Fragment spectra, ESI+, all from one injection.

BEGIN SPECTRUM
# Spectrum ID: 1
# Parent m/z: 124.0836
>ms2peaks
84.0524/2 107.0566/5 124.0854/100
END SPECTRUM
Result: Tentative composition C4H11N3Na+. This scan alone may not settle the call. Elutes at 7.0 min.

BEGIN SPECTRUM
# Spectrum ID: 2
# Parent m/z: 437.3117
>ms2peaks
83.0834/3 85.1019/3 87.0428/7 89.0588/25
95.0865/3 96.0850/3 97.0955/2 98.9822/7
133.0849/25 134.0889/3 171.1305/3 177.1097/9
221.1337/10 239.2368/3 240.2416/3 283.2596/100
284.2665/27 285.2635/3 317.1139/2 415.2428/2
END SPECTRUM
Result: Tentative composition C22H45O8+. This scan alone may not settle the call. Some main peaks are unassigned, so the spectrum may be mixed. Elutes at 7.4 min.

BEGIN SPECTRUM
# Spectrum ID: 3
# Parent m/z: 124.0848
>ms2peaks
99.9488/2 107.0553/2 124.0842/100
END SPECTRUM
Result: Tentative composition C4H11N3Na+. This scan alone may not settle the call. Elutes at 7.2 min.

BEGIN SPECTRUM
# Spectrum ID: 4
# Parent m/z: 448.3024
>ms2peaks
81.0725/5 83.0841/6 95.0830/7 96.0873/3
98.9097/4 102.0654/3 111.1151/6 114.1025/5
125.1286/3 133.0871/4 137.1286/7 139.1495/6
144.0741/6 151.1500/6 155.0993/9 156.1863/4
166.0899/9 171.1384/4 177.1216/6 184.1810/3
229.1458/4 239.2352/11[C16H31O+] 248.0607/4 255.2242/16
281.1563/4 283.1637/3 283.2628/100[C18H35O2+] 284.2645/25
288.2165/3 309.1938/4 333.1737/3 377.2096/3
413.2682/4[C26H37O4+] 421.2385/5 446.2462/4 446.3195/5
END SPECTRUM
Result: Tentative composition C26H42NO5+. This scan alone may not settle the call. Elutes at 7.4 min.

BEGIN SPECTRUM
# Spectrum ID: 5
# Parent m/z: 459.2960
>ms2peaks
85.1058/2 89.0578/24 95.0838/6 133.0846/19
155.0970/3 171.1374/5[C10H19O2+] 177.0669/2 177.1095/8
199.1213/4 221.1328/5[C17H17+] 239.2328/4 283.2070/2
283.2610/100[C18H35O2+] 284.2658/19 456.2915/3 456.7923/3
457.2726/3 459.2948/70[C28H40N2NaO2+ precursor]
END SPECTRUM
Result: Tentative composition C28H40N2NaO2+. This ion alone may not settle the call. Elutes at 7.4 min.

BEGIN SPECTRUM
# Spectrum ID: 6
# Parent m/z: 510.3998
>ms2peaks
255.2300/100[C16H31O2+] 256.2332/17 493.3731/13[C26H53O8+] 494.3754/4
510.3993/10[C26H56NO8+ precursor]
END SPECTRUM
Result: Tentatively CCCCCCCCCCCCCC(=O)OCCOCCOCCOCCOCCOCCO or a related isomer (C26H52O8, [M+NH4]+). Likely class: Fatty Acyls. Elutes at 7.0 min.
Candidates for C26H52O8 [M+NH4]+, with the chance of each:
CCCCCCCCCCCCCC(=O)OCCOCCOCCOCCOCCOCCO: 0.60
none of these: 0.40

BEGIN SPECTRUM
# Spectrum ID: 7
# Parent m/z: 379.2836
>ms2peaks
81.0312/15 81.0704/8[C6H9+] 83.0844/5[C6H11+] 85.1000/5[C6H13+]
87.0423/18 93.0695/5[C7H9+] 95.0472/20 95.0847/13[C7H11+]
107.0483/5[C7H7O+] 113.0576/53 117.0677/5 121.0606/5
121.0980/9 123.1107/4 135.1168/14[C10H15+] 137.1286/6
147.1153/5 149.1301/10 161.1306/6 163.1128/4
165.1271/7[C11H17O+] 177.1226/4 177.1630/5[C13H21+] 185.1343/10
191.1434/6[C13H19O+] 219.2106/17[C16H27+] 223.1655/8 233.2293/4
243.2129/4 245.2229/10 283.2341/6 301.2507/100[C21H33O+]
302.2554/18 319.2606/52[C21H35O2+] 320.2654/7 361.2699/9
END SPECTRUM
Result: The ion is C23H39O4+. This scan alone may not settle the call. Elutes at 7.2 min.

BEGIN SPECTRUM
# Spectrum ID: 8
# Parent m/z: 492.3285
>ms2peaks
83.0846/4 89.0584/6 109.1011/4[C8H13+] 133.0840/7
177.1104/6 188.1021/5 210.1187/2 221.1373/2
239.2371/5[C16H31O+] 255.2329/3 283.2620/100[C18H35O2+] 284.2661/20
285.2654/4 373.2111/2 377.2095/3 489.3006/3
END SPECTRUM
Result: Tentative composition C28H46NO6+. This scan alone may not settle the call. Elutes at 7.4 min.

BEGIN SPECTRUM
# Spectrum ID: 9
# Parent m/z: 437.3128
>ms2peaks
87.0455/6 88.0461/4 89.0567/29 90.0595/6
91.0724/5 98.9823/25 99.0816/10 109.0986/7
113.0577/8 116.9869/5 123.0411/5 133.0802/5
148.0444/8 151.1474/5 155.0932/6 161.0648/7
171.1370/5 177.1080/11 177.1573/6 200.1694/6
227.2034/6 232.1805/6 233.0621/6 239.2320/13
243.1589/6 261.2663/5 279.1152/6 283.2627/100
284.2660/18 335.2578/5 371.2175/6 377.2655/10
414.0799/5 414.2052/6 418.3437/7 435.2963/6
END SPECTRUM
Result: Tentative composition C22H45O8+. This scan alone may not settle the call. Elutes at 7.4 min.

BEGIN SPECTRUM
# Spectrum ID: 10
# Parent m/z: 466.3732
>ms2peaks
255.2301/100[C16H31O2+] 256.2345/18 257.2365/2 449.3461/14[C24H49O7+]
450.3488/3 466.3748/3[C24H52NO7+ precursor]
END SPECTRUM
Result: Tentatively CCCCCCCCCCCCCC(=O)OCCOCCOCCOCCOCCO or a related isomer (C24H48O7, [M+NH4]+). Likely class: Fatty Acyls. Elutes at 7.0 min.
Candidates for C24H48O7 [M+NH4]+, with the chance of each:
CCCCCCCCCCCCCC(=O)OCCOCCOCCOCCOCCO: 0.67
none of these: 0.33

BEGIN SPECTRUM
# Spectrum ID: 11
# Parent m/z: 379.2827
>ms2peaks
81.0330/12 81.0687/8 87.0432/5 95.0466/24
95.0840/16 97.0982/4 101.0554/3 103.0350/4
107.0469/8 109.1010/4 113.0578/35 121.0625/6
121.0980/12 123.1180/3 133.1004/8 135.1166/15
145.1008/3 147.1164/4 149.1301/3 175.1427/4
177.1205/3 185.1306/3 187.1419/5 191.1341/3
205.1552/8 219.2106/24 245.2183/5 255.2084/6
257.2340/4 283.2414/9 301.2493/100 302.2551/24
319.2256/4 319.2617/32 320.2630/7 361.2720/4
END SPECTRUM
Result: The ion is C23H39O4+. This scan alone may not settle the call. Some main peaks are unassigned, so the spectrum may be mixed. Elutes at 7.2 min.

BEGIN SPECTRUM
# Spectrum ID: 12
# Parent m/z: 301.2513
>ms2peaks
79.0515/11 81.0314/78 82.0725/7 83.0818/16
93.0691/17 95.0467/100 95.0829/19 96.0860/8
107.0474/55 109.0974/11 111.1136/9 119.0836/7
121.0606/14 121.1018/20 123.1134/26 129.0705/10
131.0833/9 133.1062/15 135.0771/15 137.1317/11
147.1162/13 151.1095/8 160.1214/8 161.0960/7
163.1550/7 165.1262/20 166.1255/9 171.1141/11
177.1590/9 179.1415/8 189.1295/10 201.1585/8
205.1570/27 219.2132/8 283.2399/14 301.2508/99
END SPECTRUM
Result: The ion is C21H33O+. This scan alone may not settle the call. Some main peaks are unassigned, so the spectrum may be mixed. Elutes at 7.1 min.

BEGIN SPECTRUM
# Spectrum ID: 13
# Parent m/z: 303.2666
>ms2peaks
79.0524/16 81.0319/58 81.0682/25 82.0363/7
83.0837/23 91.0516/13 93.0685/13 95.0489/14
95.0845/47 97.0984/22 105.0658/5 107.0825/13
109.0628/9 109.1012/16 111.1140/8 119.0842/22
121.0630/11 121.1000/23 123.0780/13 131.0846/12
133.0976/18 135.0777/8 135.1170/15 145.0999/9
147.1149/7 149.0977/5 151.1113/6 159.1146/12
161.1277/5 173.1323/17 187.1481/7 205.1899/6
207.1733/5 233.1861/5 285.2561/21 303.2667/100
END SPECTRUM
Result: The ion is C21H35O+. This scan alone may not settle the call. Elutes at 7.3 min.

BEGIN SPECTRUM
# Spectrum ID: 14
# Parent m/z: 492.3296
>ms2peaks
89.0581/8 95.0848/4 133.0842/7 166.0878/3
171.1335/3 177.1089/5 188.1031/5 210.1145/4
255.2321/4 281.2414/2 283.2617/100[C18H35O2+] 284.2667/21
285.2742/4 373.2167/3
END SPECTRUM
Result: Tentative composition C28H46NO6+. This scan alone may not settle the call. Elutes at 7.4 min.

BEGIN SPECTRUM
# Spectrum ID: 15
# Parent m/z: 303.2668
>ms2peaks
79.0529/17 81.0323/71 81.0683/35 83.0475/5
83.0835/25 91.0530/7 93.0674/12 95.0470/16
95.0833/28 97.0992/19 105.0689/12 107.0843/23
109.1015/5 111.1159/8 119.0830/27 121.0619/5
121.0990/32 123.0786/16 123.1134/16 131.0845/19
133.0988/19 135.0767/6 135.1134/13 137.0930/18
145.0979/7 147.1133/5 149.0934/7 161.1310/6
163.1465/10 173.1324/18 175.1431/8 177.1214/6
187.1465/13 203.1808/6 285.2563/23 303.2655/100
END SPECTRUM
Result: The ion is C21H35O+. This scan alone may not settle the call. Elutes at 7.3 min.

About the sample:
Organism or sample type: Homo sapiens
Instrument: maXis impact HD
Method: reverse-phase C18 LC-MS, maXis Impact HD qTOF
Extract: 90% ethanol-water
Material: stool (fecal swab)
Study: American Gut Phase 1 - Metabolomics
Repository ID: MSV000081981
